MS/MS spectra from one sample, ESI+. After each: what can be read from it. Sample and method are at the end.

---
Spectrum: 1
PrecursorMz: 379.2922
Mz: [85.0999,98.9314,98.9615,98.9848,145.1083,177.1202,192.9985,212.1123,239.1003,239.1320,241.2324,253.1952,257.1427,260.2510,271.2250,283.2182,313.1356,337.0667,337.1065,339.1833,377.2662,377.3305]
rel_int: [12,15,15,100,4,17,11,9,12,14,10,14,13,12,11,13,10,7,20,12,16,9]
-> Best ion formula, uncertain: C25H40NaO+. Another ion of the same compound would help confirm this. Much of the strong signal is not assigned to this ion. RT 497 s.

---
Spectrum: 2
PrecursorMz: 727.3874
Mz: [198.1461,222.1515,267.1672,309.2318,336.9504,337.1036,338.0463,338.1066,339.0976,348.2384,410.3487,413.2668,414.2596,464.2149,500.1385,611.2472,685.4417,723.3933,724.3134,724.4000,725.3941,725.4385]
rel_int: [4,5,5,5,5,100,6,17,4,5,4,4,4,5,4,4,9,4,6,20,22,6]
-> Not annotated. RT 505 s.

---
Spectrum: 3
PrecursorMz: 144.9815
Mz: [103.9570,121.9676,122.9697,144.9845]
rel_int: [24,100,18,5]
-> Best ion formula, uncertain: C5H2N2NaS+. This scan alone may not settle the call. Much of the strong signal is not assigned to this ion. RT 524 s.

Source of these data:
Organism: Homo sapiens
Mass spectrometer: maXis
Study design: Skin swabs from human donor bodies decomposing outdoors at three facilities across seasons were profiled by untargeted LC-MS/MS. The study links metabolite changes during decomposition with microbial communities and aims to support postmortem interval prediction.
Sample metadata: material: skin swab; extract: 80% methanol; method: reverse phase C18, positive ESI, maXis II; clinical group: deceased; treatment: decomposition of donor body outdoors
Title: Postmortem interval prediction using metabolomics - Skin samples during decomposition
